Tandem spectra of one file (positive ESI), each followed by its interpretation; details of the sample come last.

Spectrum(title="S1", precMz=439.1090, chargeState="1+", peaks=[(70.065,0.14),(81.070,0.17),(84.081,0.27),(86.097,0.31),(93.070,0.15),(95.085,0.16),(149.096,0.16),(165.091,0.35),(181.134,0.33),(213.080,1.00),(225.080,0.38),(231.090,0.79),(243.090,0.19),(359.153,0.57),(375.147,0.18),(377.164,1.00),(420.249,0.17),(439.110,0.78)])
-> Mass differences fit SO3 to 359.153. Fragments with one fitting formula: 149.096 C10H13O+, 95.085 C7H11+, 93.070 C7H9+, 86.097 C5H12N+, 84.081 C5H10N+, 81.070 C6H9+, 70.065 C4H8N+. Commonly read as 86.097 (leucine or isoleucine immonium), 84.081 (lysine or pipecolate immonium), though other structures fit. Eluted at 4.3 min.

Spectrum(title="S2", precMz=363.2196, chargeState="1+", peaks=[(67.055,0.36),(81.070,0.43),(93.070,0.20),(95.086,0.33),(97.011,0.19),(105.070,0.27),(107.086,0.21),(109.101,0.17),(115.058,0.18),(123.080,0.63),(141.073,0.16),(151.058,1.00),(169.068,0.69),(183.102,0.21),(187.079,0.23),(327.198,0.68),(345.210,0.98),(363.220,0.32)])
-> Mass differences fit H2O to 345.210, 2 H2O to 327.198. Fragments with one fitting formula: 109.101 C8H13+, 107.086 C8H11+, 105.070 C8H9+, 95.086 C7H11+, 93.070 C7H9+, 81.070 C6H9+, 67.055 C5H7+. Eluted at 4.3 min.

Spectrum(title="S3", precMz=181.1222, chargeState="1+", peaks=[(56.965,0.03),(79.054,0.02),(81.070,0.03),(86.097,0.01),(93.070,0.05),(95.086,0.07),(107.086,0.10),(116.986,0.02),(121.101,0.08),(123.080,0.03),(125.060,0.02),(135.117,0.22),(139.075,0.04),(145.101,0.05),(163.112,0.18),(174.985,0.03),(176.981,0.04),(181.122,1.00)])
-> Likely Dihydroactinidiolide, CC1(C)CCCC2(C)OC(=O)C=C12 (C11H16O2, [M+H]+). Likely class: Benzofurans. Eluted at 4.3 min.
Ranked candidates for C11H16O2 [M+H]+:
Dihydroactinidiolide, CC1(C)CCCC2(C)OC(=O)C=C12 0.82
none of these 0.18
Fragment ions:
79.054 C6H7+
81.070 C6H9+
93.070 C7H9+ (loss of C4H8O2)
95.086 C7H11+ (loss of C4H6O2)
107.086 C8H11+ (loss of C3H6O2)
121.101 C9H13+ (loss of C2H4O2)
123.080 C8H11O+ (loss of C3H6O)
125.060 C7H9O2+ (loss of C4H8)
135.117 C10H15+ (loss of CH2O2)
139.075 C8H11O2+ (loss of C3H6)
145.101 C11H13+ (loss of 2 H2O)
163.112 C11H15O+ (loss of H2O)
181.122 C11H17O2+ (precursor)

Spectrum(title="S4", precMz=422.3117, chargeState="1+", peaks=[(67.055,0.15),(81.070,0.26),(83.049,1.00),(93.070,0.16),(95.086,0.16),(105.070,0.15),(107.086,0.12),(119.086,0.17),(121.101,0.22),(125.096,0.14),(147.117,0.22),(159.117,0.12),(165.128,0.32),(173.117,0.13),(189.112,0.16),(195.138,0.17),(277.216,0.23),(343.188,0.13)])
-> Probably MG 18:1;O3, C21H40O7, as [M+NH4]+. This scan alone may not settle the call. Eluted at 4.3 min.
Fragment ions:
67.055 C5H7+
81.070 C6H9+
83.049 C5H7O+
93.070 C7H9+
95.086 C7H11+
105.070 C8H9+
107.086 C8H11+
119.086 C9H11+
121.101 C9H13+
125.096 C8H13O+
147.117 C11H15+
159.117 C12H15+
165.128 C11H17O+
173.117 C9H17O3+
189.112 C9H17O4+
195.138 C12H19O2+
277.216 C18H29O2+

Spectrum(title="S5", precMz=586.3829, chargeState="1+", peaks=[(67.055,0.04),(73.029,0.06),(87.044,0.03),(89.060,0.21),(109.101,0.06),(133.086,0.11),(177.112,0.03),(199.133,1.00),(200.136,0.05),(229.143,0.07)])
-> C27H56NO12+; most likely C27H52O12 as [M+NH4]+. No structure assigned. Eluted at 4.4 min.
Fragment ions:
67.055 C5H7+
73.029 C3H5O2+
89.060 C4H9O2+
109.101 C8H13+
199.133 C11H19O3+
229.143 C12H21O4+

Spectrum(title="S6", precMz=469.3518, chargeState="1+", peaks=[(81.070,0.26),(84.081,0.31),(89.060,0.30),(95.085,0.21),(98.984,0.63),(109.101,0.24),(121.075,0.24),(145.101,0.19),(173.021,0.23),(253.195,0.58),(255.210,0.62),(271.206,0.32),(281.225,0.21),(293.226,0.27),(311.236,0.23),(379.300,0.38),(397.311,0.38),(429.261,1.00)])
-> Fragments with one fitting formula: 145.101 C11H13+, 121.075 C7H9N2+, 109.101 C8H13+, 95.085 C7H11+, 89.060 C4H9O2+, 84.081 C5H10N+, 81.070 C6H9+. Commonly read as 89.060 (polyethylene glycol unit), 84.081 (lysine or pipecolate immonium), though other structures fit. Eluted at 4.4 min.

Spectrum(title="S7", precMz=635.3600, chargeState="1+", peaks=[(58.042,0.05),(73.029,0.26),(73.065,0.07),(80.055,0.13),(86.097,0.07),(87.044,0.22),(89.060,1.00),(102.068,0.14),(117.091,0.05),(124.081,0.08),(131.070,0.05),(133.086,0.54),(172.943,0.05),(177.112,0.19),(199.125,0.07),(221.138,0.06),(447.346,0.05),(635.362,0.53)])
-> Fragments with one fitting formula: 89.060 C4H9O2+, 87.044 C4H7O2+, 86.097 C5H12N+, 73.065 C4H9O+, 73.029 C3H5O2+. Commonly read as 89.060 (polyethylene glycol unit), though other structures fit. Eluted at 4.4 min.

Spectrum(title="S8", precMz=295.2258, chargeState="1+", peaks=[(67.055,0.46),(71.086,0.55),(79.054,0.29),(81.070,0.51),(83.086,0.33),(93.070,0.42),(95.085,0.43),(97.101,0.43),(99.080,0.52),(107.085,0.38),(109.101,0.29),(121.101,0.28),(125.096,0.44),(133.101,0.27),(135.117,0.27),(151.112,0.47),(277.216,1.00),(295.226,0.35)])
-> C18H31O3+; most likely C18H30O3 as [M+H]+. No structure assigned. Likely class: Fatty Acyls. Eluted at 4.4 min.
Fragment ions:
67.055 C5H7+
71.086 C5H11+
79.054 C6H7+
81.070 C6H9+
83.086 C6H11+
93.070 C7H9+
95.085 C7H11+
97.101 C7H13+
99.080 C6H11O+
107.085 C8H11+
109.101 C8H13+
121.101 C9H13+
125.096 C8H13O+
135.117 C10H15+
151.112 C10H15O+
277.216 C18H29O2+ (loss of H2O)
295.226 C18H31O3+ (precursor)

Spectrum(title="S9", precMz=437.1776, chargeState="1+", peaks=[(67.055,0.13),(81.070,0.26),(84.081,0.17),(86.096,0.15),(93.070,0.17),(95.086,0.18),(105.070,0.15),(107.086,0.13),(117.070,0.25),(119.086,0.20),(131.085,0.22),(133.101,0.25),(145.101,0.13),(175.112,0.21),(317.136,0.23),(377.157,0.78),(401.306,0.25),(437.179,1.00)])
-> Mass differences fit C2H4O2 to 377.157. Fragments with one fitting formula: 145.101 C11H13+, 131.085 C10H11+, 119.086 C9H11+, 117.070 C9H9+, 107.086 C8H11+, 105.070 C8H9+, 95.086 C7H11+, 93.070 C7H9+, 86.096 C5H12N+, 84.081 C5H10N+, 81.070 C6H9+, 67.055 C5H7+. Commonly read as 86.096 (leucine or isoleucine immonium), 84.081 (lysine or pipecolate immonium), though other structures fit. Ranked ion formulas (unconfirmed): C17H29N2O11+ (score 0.16, explains 94%). Eluted at 4.4 min.

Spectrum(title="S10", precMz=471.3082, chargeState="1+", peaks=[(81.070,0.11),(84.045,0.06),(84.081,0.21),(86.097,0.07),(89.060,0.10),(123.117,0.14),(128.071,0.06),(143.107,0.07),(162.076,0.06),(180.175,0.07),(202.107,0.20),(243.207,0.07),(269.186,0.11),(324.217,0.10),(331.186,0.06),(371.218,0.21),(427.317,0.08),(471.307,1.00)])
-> Tentative composition C24H43N2O7+. This scan alone may not settle the call. Eluted at 4.5 min.
Fragment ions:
81.070 C6H9+
84.045 C4H6NO+
84.081 C5H10N+
86.097 C5H12N+
123.117 C9H15+
128.071 C6H10NO2+
143.107 C8H15O2+
162.076 C6H12NO4+
180.175 C12H22N+
202.107 C9H16NO4+
243.207 C13H27N2O2+
269.186 C14H25N2O3+
324.217 C18H30NO4+
331.186 C15H27N2O6+
371.218 C18H31N2O6+
427.317 C23H43N2O5+ (loss of CO2)
471.307 C24H43N2O7+ (precursor)

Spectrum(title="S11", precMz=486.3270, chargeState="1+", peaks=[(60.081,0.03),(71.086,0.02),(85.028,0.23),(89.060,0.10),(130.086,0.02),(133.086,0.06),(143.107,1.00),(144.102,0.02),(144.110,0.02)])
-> [M+NH4]+ of C22H44O10; best candidate, uncertain: CCCCCC(=O)OCCOCCOCCOCCOCCOCCOCCOCCO. Eluted at 4.5 min.
Ranked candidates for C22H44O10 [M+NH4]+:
CCCCCC(=O)OCCOCCOCCOCCOCCOCCOCCOCCO 0.51
none of these 0.49
Fragment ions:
85.028 C4H5O2+
89.060 C4H9O2+
143.107 C8H15O2+

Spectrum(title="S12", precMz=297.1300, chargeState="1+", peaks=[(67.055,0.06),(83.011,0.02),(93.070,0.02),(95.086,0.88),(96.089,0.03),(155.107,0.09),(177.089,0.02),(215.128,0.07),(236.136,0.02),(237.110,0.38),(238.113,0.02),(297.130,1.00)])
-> C13H22NaO6+; most likely C13H22O6 as [M+Na]+. No structure assigned. Eluted at 4.5 min.
Ranked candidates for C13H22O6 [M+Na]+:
(3,5-diacetyloxy-2,4-dimethylpentyl) acetate, CC(=O)OCC(C)C(OC(C)=O)C(C)COC(C)=O 0.05
2,2-bis(acetyloxymethyl)pentyl acetate, CCCC(COC(C)=O)(COC(C)=O)COC(C)=O 0.05
4,7-diacetyloxyheptyl acetate, CC(=O)OCCCC(CCCOC(C)=O)OC(C)=O 0.04
none of these 0.86
Fragment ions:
67.055 C5H7+
95.086 C7H11+
155.107 C9H15O2+
215.128 C11H19O4+ (loss of C2H3NaO2)
237.110 C11H18NaO4+ (loss of C2H4O2)
297.130 C13H22NaO6+ (precursor)

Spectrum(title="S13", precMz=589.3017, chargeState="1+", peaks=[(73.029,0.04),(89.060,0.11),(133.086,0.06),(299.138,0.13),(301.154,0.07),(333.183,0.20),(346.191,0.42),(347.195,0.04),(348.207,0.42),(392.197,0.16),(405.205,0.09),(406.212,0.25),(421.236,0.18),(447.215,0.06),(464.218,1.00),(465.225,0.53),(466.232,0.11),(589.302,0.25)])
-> C33H41N4O6+; most likely C33H40N4O6 as [M+H]+. No structure assigned. Likely class: Tetrapyrroles and derivatives. Eluted at 4.5 min.
Ranked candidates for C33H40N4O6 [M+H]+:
CC=C1C(=CC2=NC(=Cc3[nH]c(CC4NC(=O)C(CC)=C4C)c(C)c3CCC(=O)O)C(CCC(=O)O)=C2C)NC(=O)C1C (in silico) 0.10
none of these 0.90
Fragment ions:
73.029 C3H5O2+
299.138 C17H19N2O3+
301.154 C17H21N2O3+
346.191 C22H24N3O+
348.207 C22H26N3O+
392.197 C23H26N3O3+
406.212 C24H28N3O3+
447.215 C28H31O5+
464.218 C26H30N3O5+
465.225 C28H33O6+
466.232 C26H32N3O5+
589.302 C33H41N4O6+ (precursor)

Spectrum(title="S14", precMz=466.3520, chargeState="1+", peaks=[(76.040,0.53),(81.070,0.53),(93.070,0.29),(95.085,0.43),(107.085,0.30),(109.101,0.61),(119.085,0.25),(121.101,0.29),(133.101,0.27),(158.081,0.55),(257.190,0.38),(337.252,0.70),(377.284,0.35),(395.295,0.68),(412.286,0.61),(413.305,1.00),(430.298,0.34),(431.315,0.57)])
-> Tentative composition C27H48NO5+. Eluted at 4.5 min.
Fragment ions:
81.070 C6H9+
93.070 C7H9+
95.085 C7H11+
107.085 C8H11+
109.101 C8H13+
119.085 C9H11+
121.101 C9H13+
158.081 C7H12NO3+
337.252 C24H33O+
377.284 C27H37O+ (loss of H11NO4)
395.295 C27H39O2+ (loss of H9NO3)
413.305 C27H41O3+ (loss of 2 H2O + NH3)
431.315 C27H43O4+ (loss of H2O + NH3)

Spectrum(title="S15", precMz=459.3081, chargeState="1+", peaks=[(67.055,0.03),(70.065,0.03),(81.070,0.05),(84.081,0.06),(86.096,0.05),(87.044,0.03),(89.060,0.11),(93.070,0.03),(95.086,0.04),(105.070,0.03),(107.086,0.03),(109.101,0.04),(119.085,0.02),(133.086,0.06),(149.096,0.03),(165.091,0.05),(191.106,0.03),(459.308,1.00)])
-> Fragments with one fitting formula: 119.085 C9H11+, 109.101 C8H13+, 107.086 C8H11+, 105.070 C8H9+, 95.086 C7H11+, 93.070 C7H9+, 89.060 C4H9O2+, 87.044 C4H7O2+, 86.096 C5H12N+, 84.081 C5H10N+, 81.070 C6H9+, 70.065 C4H8N+, 67.055 C5H7+. Commonly read as 89.060 (polyethylene glycol unit), 86.096 (leucine or isoleucine immonium), 84.081 (lysine or pipecolate immonium), though other structures fit. Eluted at 4.5 min.

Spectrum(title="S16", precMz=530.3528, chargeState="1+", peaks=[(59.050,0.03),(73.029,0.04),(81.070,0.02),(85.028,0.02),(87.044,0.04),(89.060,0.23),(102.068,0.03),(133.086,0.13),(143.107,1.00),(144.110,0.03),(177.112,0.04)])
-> [M+NH4]+ of C24H48O11; best candidate, uncertain: CCCCCC(=O)OCCOCCOCCOCCOCCOCCOCCOCCOCCO. Eluted at 4.5 min.
Ranked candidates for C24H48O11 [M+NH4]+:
CCCCCC(=O)OCCOCCOCCOCCOCCOCCOCCOCCOCCO 0.66
none of these 0.34
Fragment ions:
73.029 C3H5O2+
89.060 C4H9O2+
143.107 C8H15O2+

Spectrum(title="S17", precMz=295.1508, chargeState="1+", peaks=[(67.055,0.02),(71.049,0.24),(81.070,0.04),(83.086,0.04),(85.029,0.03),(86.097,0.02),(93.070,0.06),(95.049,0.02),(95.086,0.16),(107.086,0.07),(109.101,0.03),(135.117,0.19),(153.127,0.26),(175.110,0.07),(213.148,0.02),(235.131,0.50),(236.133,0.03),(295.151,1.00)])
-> C14H24NaO5+; most likely C14H24O5 as [M+Na]+. No structure assigned. This scan alone may not settle the call. Eluted at 4.5 min.
Fragment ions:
67.055 C5H7+
71.049 C4H7O+
81.070 C6H9+
83.086 C6H11+
85.029 C4H5O2+
93.070 C7H9+
95.049 C6H7O+
95.086 C7H11+
107.086 C8H11+
109.101 C8H13+
135.117 C10H15+
153.127 C10H17O+
175.110 C10H16NaO+
213.148 C12H21O3+ (loss of C2H3NaO2)
235.131 C12H20NaO3+ (loss of C2H4O2)
295.151 C14H24NaO5+ (precursor)

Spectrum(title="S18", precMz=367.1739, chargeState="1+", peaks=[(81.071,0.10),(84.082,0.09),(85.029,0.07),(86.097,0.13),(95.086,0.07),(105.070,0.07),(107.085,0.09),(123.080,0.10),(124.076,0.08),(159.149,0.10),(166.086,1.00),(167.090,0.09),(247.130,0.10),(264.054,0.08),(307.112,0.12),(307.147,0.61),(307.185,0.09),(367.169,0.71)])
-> Fragments with one fitting formula: 124.076 C7H10NO+, 107.085 C8H11+, 105.070 C8H9+, 95.086 C7H11+, 86.097 C5H12N+. Eluted at 4.5 min.

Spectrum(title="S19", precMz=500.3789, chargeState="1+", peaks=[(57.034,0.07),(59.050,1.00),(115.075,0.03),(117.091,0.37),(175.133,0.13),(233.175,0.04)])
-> Likely PPG (8), CC(O)COC(C)COC(C)COC(C)COC(C)COC(C)COC(C)COC(C)CO (C24H50O9, [M+NH4]+). Likely class: Organooxygen compounds. Eluted at 4.6 min.
Ranked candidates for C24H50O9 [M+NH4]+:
PPG (8), CC(O)COC(C)COC(C)COC(C)COC(C)COC(C)COC(C)COC(C)CO 0.72
CC(O)COC(C)COC(C)COC(C)COCC(C)OCC(C)OCC(C)OCC(C)O 0.06
none of these 0.22
Fragment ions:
57.034 C3H5O+
59.050 C3H7O+
117.091 C6H13O2+
175.133 C9H19O3+

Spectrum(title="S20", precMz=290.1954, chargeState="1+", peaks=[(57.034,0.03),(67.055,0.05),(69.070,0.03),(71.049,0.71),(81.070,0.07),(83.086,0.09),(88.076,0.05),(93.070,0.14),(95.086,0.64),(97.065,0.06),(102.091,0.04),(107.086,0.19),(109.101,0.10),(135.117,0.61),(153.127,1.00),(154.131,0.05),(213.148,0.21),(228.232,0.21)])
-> C14H28NO5+; most likely C14H24O5 as [M+NH4]+. No structure assigned. Eluted at 4.6 min.
Fragment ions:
67.055 C5H7+
71.049 C4H7O+
81.070 C6H9+
83.086 C6H11+
93.070 C7H9+
95.086 C7H11+
97.065 C6H9O+
107.086 C8H11+
109.101 C8H13+
135.117 C10H15+
153.127 C10H17O+
213.148 C12H21O3+ (loss of C2H7NO2)

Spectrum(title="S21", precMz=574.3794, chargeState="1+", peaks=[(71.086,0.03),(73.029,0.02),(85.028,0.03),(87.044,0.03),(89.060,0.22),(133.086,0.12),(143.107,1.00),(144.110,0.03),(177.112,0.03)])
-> Likely CCCCCC(=O)OCCOCCOCCOCCOCCOCCOCCOCCOCCOCCO (C26H52O12, [M+NH4]+). Likely class: Fatty Acyls. Eluted at 4.6 min.
Ranked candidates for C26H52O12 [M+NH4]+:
CCCCCC(=O)OCCOCCOCCOCCOCCOCCOCCOCCOCCOCCO 0.73
none of these 0.27
Fragment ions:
89.060 C4H9O2+ (*CCOCCO)
143.107 C8H15O2+ (*CCOC(=O)CCCCC)

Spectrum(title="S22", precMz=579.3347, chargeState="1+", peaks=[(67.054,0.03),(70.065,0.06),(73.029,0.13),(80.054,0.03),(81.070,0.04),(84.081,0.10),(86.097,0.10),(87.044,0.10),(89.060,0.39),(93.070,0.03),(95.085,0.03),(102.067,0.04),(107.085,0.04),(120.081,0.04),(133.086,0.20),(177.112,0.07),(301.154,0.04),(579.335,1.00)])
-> Fragments with one fitting formula: 120.081 C8H10N+, 107.085 C8H11+, 95.085 C7H11+, 93.070 C7H9+, 89.060 C4H9O2+, 87.044 C4H7O2+, 86.097 C5H12N+, 84.081 C5H10N+, 81.070 C6H9+, 73.029 C3H5O2+, 70.065 C4H8N+, 67.054 C5H7+. Commonly read as 89.060 (polyethylene glycol unit), 86.097 (leucine or isoleucine immonium), 84.081 (lysine or pipecolate immonium), though other structures fit. Eluted at 4.6 min.

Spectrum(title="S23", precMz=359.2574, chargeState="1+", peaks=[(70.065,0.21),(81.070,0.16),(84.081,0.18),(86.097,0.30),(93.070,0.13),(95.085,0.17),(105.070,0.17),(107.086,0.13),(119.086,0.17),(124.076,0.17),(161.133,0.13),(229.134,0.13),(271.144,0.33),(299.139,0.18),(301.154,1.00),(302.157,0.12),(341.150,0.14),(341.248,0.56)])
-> Mass differences fit H2O to 341.248. Fragments with one fitting formula: 161.133 C12H17+, 119.086 C9H11+, 107.086 C8H11+, 105.070 C8H9+, 95.085 C7H11+, 93.070 C7H9+, 86.097 C5H12N+, 84.081 C5H10N+, 81.070 C6H9+, 70.065 C4H8N+. Commonly read as 86.097 (leucine or isoleucine immonium), 84.081 (lysine or pipecolate immonium), 70.065 (proline immonium), though other structures fit. Eluted at 4.6 min.

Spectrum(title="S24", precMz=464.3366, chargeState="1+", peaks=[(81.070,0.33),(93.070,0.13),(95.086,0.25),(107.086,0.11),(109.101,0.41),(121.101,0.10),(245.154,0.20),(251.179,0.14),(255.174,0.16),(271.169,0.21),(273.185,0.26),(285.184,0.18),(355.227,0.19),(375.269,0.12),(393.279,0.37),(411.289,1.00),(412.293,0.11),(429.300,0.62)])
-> C27H46NO5+; most likely C27H42O5 as [M+NH4]+. No structure assigned. Eluted at 4.6 min.
Fragment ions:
81.070 C6H9+
93.070 C7H9+
95.086 C7H11+
107.086 C8H11+
109.101 C8H13+
121.101 C9H13+
245.154 C16H21O2+
251.179 C19H23+
255.174 C18H23O+
273.185 C18H25O2+
375.269 C27H35O+ (loss of H11NO4)
393.279 C27H37O2+ (loss of H9NO3)
411.289 C27H39O3+ (loss of 2 H2O + NH3)
429.300 C27H41O4+ (loss of H2O + NH3)

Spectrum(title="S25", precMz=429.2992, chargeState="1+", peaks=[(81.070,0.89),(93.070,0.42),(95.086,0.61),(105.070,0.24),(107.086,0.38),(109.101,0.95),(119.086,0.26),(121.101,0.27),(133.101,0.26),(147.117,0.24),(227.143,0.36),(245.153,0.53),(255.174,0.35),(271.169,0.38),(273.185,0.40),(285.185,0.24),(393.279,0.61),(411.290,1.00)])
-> Mass differences fit H2O to 411.290, 2 H2O to 393.279. Fragments with one fitting formula: 147.117 C11H15+, 121.101 C9H13+, 119.086 C9H11+, 109.101 C8H13+, 107.086 C8H11+, 105.070 C8H9+, 95.086 C7H11+, 93.070 C7H9+, 81.070 C6H9+. Eluted at 4.6 min.

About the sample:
Organism or sample type: Homo sapiens
Instrument: Q Exactive
Study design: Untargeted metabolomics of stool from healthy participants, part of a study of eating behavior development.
Run details: clinical group: healthy; material: stool; method: C18 RP-UHPLC, Q Exactive, positive mode; extract: ethanol-water (9:1)
Dataset: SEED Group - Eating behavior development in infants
